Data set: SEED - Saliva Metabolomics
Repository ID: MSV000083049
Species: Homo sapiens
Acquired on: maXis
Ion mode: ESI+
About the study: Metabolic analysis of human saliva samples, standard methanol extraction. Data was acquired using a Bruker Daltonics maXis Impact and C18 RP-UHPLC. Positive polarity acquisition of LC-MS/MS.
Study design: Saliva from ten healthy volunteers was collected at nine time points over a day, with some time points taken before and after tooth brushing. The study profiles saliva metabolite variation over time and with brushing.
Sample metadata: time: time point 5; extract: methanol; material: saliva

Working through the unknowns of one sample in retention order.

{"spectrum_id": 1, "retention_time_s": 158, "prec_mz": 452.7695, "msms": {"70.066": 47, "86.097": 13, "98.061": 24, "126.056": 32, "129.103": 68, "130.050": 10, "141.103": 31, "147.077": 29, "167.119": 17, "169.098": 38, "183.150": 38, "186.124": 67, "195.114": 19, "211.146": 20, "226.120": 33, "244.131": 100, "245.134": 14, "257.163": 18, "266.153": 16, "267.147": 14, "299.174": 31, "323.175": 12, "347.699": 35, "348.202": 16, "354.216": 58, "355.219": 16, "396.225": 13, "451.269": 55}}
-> Fragments with one fitting formula: 167.119 C9H15N2O+, 141.103 C7H13N2O+, 129.103 C6H13N2O+, 126.056 C6H8NO2+, 98.061 C5H8NO+, 86.097 C5H12N+, 70.066 C4H8N+. Commonly read as 70.066 (proline immonium), though other structures fit.

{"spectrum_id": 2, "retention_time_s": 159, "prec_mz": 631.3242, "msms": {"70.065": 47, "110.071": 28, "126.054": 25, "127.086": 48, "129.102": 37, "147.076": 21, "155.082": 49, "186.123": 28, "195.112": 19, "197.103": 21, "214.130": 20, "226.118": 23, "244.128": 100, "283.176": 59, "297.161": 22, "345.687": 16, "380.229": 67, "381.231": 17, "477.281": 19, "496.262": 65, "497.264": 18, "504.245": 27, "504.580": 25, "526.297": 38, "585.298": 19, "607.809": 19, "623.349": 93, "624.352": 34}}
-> Fragments with one fitting formula: 70.065 C4H8N+. Commonly read as 70.065 (proline immonium), though other structures fit.

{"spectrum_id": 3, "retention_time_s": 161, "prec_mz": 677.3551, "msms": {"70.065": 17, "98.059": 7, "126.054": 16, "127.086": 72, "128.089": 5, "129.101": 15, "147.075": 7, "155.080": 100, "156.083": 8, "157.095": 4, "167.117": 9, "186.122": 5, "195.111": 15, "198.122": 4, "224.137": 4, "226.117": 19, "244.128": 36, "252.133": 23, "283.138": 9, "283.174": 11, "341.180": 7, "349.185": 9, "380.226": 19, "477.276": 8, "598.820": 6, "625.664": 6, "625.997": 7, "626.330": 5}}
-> Fragments with one fitting formula: 147.075 C5H11N2O3+, 70.065 C4H8N+. Commonly read as 70.065 (proline immonium), though other structures fit.

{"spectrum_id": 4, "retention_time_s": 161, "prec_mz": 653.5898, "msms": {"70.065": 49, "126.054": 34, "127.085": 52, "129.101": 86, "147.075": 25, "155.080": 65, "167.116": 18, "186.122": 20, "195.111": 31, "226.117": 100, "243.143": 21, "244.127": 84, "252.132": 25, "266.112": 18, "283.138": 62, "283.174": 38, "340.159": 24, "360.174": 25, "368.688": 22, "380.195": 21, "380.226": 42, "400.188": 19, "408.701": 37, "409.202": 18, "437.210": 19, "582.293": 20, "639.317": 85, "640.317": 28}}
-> Fragments with one fitting formula: 147.075 C5H11N2O3+, 70.065 C4H8N+. Commonly read as 70.065 (proline immonium), though other structures fit.

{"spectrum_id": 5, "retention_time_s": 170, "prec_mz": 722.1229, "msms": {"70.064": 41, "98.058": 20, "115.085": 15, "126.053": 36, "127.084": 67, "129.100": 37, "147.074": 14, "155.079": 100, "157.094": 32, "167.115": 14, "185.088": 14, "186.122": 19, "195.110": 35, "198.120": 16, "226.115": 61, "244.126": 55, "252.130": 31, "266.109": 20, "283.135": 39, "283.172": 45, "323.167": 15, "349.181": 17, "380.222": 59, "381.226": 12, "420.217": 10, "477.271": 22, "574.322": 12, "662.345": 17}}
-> Fragments with one fitting formula: 70.064 C4H8N+. Commonly read as 70.064 (proline immonium), though other structures fit.

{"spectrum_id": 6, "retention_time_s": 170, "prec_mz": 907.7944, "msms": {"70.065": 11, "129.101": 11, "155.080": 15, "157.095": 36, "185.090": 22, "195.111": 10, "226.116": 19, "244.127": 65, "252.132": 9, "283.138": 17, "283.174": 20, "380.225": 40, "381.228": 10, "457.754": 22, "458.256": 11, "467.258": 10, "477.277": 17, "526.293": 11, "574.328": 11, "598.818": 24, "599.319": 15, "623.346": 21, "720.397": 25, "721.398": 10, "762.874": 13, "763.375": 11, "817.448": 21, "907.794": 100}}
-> Fragments with one fitting formula: 70.065 C4H8N+. Commonly read as 70.065 (proline immonium), though other structures fit.

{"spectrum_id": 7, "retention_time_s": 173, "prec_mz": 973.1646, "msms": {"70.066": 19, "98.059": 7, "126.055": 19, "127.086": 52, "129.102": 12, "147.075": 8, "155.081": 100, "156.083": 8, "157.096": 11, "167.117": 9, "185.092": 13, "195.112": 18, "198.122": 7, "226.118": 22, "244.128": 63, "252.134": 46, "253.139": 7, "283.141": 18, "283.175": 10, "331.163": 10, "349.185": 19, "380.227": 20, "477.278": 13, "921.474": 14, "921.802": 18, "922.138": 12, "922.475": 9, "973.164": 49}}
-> Fragments with one fitting formula: 147.075 C5H11N2O3+, 70.066 C4H8N+. Commonly read as 70.066 (proline immonium), though other structures fit.

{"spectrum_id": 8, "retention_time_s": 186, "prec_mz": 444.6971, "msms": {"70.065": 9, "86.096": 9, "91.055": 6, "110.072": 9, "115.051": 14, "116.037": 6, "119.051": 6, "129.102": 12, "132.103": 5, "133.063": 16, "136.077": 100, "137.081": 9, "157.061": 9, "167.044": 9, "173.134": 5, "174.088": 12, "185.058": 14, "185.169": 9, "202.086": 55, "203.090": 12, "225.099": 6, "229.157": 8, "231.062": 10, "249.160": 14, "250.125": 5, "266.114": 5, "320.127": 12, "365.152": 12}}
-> Fragments with one fitting formula: 91.055 C7H7+, 86.096 C5H12N+, 70.065 C4H8N+.

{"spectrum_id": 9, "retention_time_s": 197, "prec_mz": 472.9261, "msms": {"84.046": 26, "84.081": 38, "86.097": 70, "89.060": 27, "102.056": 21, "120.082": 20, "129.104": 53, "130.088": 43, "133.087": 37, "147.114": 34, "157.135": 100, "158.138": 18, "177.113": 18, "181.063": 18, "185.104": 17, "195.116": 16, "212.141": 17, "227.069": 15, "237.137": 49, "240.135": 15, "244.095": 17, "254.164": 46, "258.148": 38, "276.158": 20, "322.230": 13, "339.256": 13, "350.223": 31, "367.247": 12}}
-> Fragments with one fitting formula: 102.056 C4H8NO2+, 89.060 C4H9O2+, 86.097 C5H12N+, 84.081 C5H10N+. Commonly read as 89.060 (polyethylene glycol unit), 86.097 (leucine or isoleucine immonium), 84.081 (lysine or pipecolate immonium), though other structures fit.

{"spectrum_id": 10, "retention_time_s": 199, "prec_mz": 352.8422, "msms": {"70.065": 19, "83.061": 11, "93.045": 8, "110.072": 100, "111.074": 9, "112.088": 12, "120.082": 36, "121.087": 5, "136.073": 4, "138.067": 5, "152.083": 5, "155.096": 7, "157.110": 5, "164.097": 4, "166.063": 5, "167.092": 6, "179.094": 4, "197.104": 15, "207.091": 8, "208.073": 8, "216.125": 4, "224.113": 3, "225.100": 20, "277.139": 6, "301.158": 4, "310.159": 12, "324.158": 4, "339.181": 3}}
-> Fragments with one fitting formula: 120.082 C8H10N+, 83.061 C4H7N2+, 70.065 C4H8N+. Commonly read as 120.082 (phenylalanine immonium), 70.065 (proline immonium), though other structures fit.

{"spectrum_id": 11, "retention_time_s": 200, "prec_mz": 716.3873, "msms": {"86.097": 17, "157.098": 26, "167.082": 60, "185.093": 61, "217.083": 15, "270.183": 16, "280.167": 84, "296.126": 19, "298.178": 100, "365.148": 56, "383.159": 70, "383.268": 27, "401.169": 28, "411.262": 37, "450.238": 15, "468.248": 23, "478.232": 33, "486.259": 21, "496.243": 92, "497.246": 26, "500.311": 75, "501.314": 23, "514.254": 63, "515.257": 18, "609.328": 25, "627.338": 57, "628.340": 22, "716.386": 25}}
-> C31H54N7O12+; most likely C31H53N7O12 as [M+H]+. No structure assigned.
Peak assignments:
- 86.097 C5H12N+
- 157.098 C7H13N2O2+
- 167.082 C8H11N2O2+
- 185.093 C8H13N2O3+
- 401.169 C16H25N4O8+
- 468.248 C21H34N5O7+
- 514.254 C22H36N5O9+
- 609.328 C28H45N6O9+
- 716.386 C31H54N7O12+ (precursor)

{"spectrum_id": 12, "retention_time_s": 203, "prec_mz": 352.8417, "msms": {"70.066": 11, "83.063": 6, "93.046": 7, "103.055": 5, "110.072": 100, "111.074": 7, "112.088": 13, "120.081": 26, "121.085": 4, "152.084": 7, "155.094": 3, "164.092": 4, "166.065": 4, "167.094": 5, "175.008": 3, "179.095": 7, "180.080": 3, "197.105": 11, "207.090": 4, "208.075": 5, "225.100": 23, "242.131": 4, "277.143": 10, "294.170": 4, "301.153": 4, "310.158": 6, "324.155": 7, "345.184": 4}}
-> Fragments with one fitting formula: 120.081 C8H10N+, 70.066 C4H8N+. Commonly read as 120.081 (phenylalanine immonium), though other structures fit.

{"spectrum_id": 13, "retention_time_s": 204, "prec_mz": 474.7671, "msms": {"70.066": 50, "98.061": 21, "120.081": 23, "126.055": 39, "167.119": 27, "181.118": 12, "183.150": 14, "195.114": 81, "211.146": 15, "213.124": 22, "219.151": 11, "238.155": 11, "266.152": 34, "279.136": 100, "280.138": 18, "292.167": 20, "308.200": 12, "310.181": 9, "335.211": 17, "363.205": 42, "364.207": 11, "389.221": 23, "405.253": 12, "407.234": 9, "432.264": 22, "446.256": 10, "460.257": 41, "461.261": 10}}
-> Fragments with one fitting formula: 167.119 C9H15N2O+, 120.081 C8H10N+, 98.061 C5H8NO+, 70.066 C4H8N+. Commonly read as 120.081 (phenylalanine immonium), 70.066 (proline immonium), though other structures fit.

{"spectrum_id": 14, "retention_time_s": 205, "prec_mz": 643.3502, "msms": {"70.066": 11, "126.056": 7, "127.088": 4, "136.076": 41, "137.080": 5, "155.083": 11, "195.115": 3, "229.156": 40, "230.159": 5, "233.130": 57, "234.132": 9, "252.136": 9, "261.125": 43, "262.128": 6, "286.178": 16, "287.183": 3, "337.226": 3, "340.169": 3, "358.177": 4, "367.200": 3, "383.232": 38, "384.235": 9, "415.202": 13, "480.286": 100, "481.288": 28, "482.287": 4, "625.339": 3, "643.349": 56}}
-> Fragments with one fitting formula: 136.076 C8H10NO+, 126.056 C6H8NO2+, 70.066 C4H8N+. Commonly read as 136.076 (tyrosine immonium), though other structures fit.

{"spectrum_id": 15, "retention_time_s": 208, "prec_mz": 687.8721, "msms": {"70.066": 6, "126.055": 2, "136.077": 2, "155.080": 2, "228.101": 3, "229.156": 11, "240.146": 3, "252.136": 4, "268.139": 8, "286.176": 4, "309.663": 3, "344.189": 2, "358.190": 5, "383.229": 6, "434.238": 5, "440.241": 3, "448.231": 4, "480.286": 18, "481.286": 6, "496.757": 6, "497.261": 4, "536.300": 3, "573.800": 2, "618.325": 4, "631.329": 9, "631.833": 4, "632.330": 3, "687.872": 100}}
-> Fragments with one fitting formula: 136.077 C8H10NO+, 70.066 C4H8N+. Commonly read as 70.066 (proline immonium), though other structures fit.

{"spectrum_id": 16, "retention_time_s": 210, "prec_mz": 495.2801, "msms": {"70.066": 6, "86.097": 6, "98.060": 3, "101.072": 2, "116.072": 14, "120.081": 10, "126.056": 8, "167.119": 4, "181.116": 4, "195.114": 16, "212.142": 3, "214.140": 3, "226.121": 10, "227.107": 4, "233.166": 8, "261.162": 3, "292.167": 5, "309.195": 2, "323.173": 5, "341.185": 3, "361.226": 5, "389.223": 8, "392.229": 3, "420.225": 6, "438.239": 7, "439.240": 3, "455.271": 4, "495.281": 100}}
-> Fragments with one fitting formula: 167.119 C9H15N2O+, 120.081 C8H10N+, 116.072 C5H10NO2+, 86.097 C5H12N+, 70.066 C4H8N+. Commonly read as 120.081 (phenylalanine immonium), 86.097 (leucine or isoleucine immonium), 70.066 (proline immonium), though other structures fit.

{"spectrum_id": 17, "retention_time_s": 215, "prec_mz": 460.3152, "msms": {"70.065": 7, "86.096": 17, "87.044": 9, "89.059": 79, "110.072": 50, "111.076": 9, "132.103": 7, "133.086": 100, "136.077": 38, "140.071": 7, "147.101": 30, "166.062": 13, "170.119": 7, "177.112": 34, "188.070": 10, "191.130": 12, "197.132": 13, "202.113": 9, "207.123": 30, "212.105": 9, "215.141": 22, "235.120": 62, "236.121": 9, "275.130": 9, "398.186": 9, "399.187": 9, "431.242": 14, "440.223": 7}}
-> Tentative composition C21H42N5O6+. The call may need more than this one scan.
Peak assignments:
- 70.065 C4H8N+
- 86.096 C5H12N+
- 87.044 C4H7O2+
- 140.071 C7H10NO2+
- 147.101 C7H15O3+
- 166.062 C7H8N3O2+
- 188.070 C11H10NO2+
- 197.132 C15H17+

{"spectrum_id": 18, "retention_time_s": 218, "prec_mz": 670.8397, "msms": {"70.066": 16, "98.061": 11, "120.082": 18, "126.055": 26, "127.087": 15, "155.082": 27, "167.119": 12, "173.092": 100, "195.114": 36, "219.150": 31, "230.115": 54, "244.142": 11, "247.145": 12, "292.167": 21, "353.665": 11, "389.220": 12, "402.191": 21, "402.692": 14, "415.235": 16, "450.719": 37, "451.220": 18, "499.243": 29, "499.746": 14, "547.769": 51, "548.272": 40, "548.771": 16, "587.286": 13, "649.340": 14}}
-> Fragments with one fitting formula: 127.087 C6H11N2O+, 120.082 C8H10N+, 98.061 C5H8NO+, 70.066 C4H8N+. Commonly read as 120.082 (phenylalanine immonium), 70.066 (proline immonium), though other structures fit.

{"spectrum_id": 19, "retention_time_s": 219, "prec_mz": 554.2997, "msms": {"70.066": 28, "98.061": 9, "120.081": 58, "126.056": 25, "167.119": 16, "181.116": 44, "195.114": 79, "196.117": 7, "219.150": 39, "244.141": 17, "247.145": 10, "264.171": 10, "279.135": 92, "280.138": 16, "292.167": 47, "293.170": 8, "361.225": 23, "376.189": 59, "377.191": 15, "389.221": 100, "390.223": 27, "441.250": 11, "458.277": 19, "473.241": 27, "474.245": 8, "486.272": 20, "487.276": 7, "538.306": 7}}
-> Fragments with one fitting formula: 167.119 C9H15N2O+, 126.056 C6H8NO2+, 120.081 C8H10N+, 70.066 C4H8N+. Commonly read as 120.081 (phenylalanine immonium), 70.066 (proline immonium), though other structures fit.
